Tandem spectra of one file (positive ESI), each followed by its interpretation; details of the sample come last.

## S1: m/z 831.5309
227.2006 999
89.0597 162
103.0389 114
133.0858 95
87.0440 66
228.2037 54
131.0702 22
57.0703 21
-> Best ion formula, uncertain: C40H79O17+. RT 395 s.
Annotated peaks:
  227.2006: C14H27O2+
  103.0389: C4H7O3+
  89.0597: C4H9O2+
  87.0440: C4H7O2+

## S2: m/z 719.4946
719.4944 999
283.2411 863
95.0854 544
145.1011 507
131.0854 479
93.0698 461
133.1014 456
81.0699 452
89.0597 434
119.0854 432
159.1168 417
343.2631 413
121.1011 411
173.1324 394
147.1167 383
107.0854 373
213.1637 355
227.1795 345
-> Fragments with one fitting formula: 173.1324 C13H17+, 159.1168 C12H15+, 147.1167 C11H15+, 145.1011 C11H13+, 131.0854 C10H11+, 121.1011 C9H13+, 119.0854 C9H11+, 107.0854 C8H11+, 95.0854 C7H11+, 93.0698 C7H9+, 89.0597 C4H9O2+, 81.0699 C6H9+. Candidate ion formulas, none certain: C38H71O12+ (score 0.34, explains 100%). RT 408 s.

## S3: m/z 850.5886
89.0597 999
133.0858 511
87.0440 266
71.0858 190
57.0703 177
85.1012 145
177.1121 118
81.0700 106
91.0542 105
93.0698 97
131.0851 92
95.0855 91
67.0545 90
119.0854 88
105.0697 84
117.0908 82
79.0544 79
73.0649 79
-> Fragments with one fitting formula: 131.0851 C10H11+, 119.0854 C9H11+, 117.0908 C6H13O2+, 105.0697 C8H9+, 95.0855 C7H11+, 93.0698 C7H9+, 91.0542 C7H7+, 89.0597 C4H9O2+, 87.0440 C4H7O2+, 85.1012 C6H13+, 81.0700 C6H9+, 79.0544 C6H7+, 73.0649 C4H9O+, 71.0858 C5H11+, 67.0545 C5H7+, 57.0703 C4H9+. RT 449 s.

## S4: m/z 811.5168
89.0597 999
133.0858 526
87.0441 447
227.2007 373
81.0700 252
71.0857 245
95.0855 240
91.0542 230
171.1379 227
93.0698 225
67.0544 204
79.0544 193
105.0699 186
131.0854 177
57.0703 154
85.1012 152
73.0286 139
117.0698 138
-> Fragments with one fitting formula: 171.1379 C10H19O2+, 131.0854 C10H11+, 117.0698 C9H9+, 105.0699 C8H9+, 95.0855 C7H11+, 93.0698 C7H9+, 91.0542 C7H7+, 89.0597 C4H9O2+, 87.0441 C4H7O2+, 85.1012 C6H13+, 81.0700 C6H9+, 79.0544 C6H7+, 73.0286 C3H5O2+, 71.0857 C5H11+, 67.0544 C5H7+, 57.0703 C4H9+. RT 450 s.

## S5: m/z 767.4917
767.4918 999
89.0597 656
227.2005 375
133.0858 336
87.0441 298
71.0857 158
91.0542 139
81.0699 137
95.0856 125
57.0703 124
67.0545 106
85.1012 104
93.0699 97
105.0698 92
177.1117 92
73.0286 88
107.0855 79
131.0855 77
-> Fragments with one fitting formula: 131.0855 C10H11+, 107.0855 C8H11+, 105.0698 C8H9+, 95.0856 C7H11+, 93.0699 C7H9+, 91.0542 C7H7+, 89.0597 C4H9O2+, 87.0441 C4H7O2+, 85.1012 C6H13+, 81.0699 C6H9+, 73.0286 C3H5O2+, 71.0857 C5H11+, 67.0545 C5H7+, 57.0703 C4H9+. RT 450 s.

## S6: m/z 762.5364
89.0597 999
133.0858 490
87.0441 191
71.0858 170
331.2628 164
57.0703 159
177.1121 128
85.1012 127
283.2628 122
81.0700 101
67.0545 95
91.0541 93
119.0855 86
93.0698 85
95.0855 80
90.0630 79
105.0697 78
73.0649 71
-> Fragments with one fitting formula: 119.0855 C9H11+, 105.0697 C8H9+, 95.0855 C7H11+, 93.0698 C7H9+, 91.0541 C7H7+, 89.0597 C4H9O2+, 87.0441 C4H7O2+, 85.1012 C6H13+, 81.0700 C6H9+, 73.0649 C4H9O+, 71.0858 C5H11+, 67.0545 C5H7+, 57.0703 C4H9+. RT 451 s.

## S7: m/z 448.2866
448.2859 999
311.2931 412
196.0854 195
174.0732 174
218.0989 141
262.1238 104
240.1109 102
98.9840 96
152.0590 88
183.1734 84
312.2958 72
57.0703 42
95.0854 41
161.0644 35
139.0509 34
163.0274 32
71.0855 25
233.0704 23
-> Fragments with one fitting formula: 95.0854 C7H11+, 71.0855 C5H11+, 57.0703 C4H9+. RT 507 s.

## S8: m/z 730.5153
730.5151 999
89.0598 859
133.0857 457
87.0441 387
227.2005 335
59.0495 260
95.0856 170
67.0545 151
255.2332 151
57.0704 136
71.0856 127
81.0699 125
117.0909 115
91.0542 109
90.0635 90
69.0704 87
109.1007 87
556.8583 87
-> Fragments with one fitting formula: 117.0909 C6H13O2+, 109.1007 C8H13+, 95.0856 C7H11+, 91.0542 C7H7+, 89.0598 C4H9O2+, 87.0441 C4H7O2+, 81.0699 C6H9+, 71.0856 C5H11+, 69.0704 C5H9+, 67.0545 C5H7+, 59.0495 C3H7O+, 57.0704 C4H9+. RT 517 s.

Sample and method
Sample origin: Homo sapiens
Acquired on: Q Exactive
Study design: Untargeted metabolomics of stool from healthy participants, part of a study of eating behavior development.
Extract: ethanol-water (9:1)
Method: C18 RP-UHPLC, Q Exactive, positive mode
Clinical group: healthy
Material: stool
Data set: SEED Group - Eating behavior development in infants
Keywords: Metabolomics
